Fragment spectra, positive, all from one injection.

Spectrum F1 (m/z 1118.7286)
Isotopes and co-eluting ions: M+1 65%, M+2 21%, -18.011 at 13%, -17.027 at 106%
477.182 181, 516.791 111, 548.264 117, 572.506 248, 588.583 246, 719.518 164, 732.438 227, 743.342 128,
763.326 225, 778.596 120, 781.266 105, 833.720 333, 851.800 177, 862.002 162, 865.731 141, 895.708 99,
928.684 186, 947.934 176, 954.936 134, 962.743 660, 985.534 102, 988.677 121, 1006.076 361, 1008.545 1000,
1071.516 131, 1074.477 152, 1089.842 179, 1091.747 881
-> Ion formula probably C60H96N9O11+. Another ion of the same compound would help confirm this. Some main peaks are unassigned, so the spectrum may be mixed. RT 2967 s. Collision energy 35.

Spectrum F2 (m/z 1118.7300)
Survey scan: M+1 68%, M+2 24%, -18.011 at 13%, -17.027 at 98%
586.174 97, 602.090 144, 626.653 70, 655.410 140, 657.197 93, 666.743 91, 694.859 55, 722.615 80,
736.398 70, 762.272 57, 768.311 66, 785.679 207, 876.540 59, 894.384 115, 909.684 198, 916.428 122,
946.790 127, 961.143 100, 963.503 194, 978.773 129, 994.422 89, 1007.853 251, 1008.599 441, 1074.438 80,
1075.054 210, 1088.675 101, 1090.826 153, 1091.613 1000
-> Ion formula probably C60H96N9O11+. Another ion of the same compound would help confirm this. Some main peaks are unassigned, so the spectrum may be mixed. RT 2972 s. Collision energy 35.

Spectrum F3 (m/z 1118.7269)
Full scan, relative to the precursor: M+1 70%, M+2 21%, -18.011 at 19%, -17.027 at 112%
445.130 250, 588.652 151, 601.656 257, 625.219 128, 634.226 116, 678.292 147, 693.558 219, 696.394 132,
722.980 180, 799.648 115, 876.564 126, 877.542 273, 880.572 131, 903.523 229 "C49H71N6O10+", 910.654 235, 932.781 148,
962.519 141, 971.600 138, 985.603 157, 988.629 147, 1007.289 116, 1008.531 496, 1061.467 144, 1063.303 155,
1089.725 277, 1090.924 454, 1091.704 1000 "C59H95N8O11+", 1101.706 125 "C60H93N8O11+"
-> Tentatively Aureobasidin A, CCC(C)C1NC(=O)C2CCCN2C(=O)C(Cc2ccccc2)N(C)C(=O)C(Cc2ccccc2)NC(=O)C(C(C)C)N(C)C(=O)C(C(C)CC)OC(=O)C(C(C)(C)O)N(C)C(=O)C(CC(C)C)NC(=O)C(C(C)C)N(C)C1=O or a related isomer (C60H92N8O11, [M+NH4]+). Another ion of the same compound would help confirm this. RT 2969 s. Collision energy 35.

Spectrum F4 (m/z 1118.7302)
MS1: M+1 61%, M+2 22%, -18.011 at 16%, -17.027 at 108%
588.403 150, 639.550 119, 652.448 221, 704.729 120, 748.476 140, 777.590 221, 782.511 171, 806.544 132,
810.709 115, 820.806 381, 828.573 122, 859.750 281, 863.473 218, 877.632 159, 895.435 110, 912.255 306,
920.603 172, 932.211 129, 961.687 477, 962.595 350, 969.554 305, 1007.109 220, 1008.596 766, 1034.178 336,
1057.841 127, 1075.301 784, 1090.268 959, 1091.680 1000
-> Ion formula probably C60H96N9O11+. Another ion of the same compound would help confirm this. Some main peaks are unassigned, so the spectrum may be mixed. RT 2963 s. Collision energy 35.

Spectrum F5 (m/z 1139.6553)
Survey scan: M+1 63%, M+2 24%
1081.598 1000 "C58H86KN6O11+", 1121.604 394
-> Likely Aureobasidin A, CCC(C)C1NC(=O)C2CCCN2C(=O)C(Cc2ccccc2)N(C)C(=O)C(Cc2ccccc2)NC(=O)C(C(C)C)N(C)C(=O)C(C(C)CC)OC(=O)C(C(C)(C)O)N(C)C(=O)C(CC(C)C)NC(=O)C(C(C)C)N(C)C1=O or a close isomer (C60H92N8O11, [M+K]+). Another ion of the same compound would help confirm this. RT 2964 s. Collision energy 35.

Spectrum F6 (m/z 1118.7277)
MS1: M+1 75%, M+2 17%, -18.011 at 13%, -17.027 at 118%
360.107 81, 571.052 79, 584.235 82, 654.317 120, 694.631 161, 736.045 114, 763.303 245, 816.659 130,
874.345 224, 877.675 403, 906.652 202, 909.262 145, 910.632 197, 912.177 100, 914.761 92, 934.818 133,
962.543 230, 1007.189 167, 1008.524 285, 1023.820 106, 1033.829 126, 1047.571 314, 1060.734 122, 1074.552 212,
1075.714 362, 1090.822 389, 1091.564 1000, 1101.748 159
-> Ion formula probably C60H96N9O11+. Another ion of the same compound would help confirm this. Some main peaks are unassigned, so the spectrum may be mixed. RT 2966 s. Collision energy 35.

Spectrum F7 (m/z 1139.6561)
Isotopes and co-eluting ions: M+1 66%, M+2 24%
1010.537 43, 1081.596 1000 "C58H86KN6O11+", 1121.639 378 "C60H90KN8O10+"
-> Likely Aureobasidin A, CCC(C)C1NC(=O)C2CCCN2C(=O)C(Cc2ccccc2)N(C)C(=O)C(Cc2ccccc2)NC(=O)C(C(C)C)N(C)C(=O)C(C(C)CC)OC(=O)C(C(C)(C)O)N(C)C(=O)C(CC(C)C)NC(=O)C(C(C)C)N(C)C1=O or a close isomer (C60H92N8O11, [M+K]+). Another ion of the same compound would help confirm this. RT 2962 s. Collision energy 35.

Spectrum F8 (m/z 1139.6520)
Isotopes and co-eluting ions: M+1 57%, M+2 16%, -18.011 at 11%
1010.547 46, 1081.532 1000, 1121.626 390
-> Ion formula probably C60H92KN8O11+. Another ion of the same compound would help confirm this. Some main peaks are unassigned, so the spectrum may be mixed. RT 2965 s. Collision energy 35.

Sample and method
Organism listed for the study: Brassica oleracea var. capitata
Mass spectrometer: LTQ-FT (Thermo Fisher Scientific)
This injection: cultivar: Hatukoi; tissue: leaf; organism: Brassica oleracea var. capitata
Dataset: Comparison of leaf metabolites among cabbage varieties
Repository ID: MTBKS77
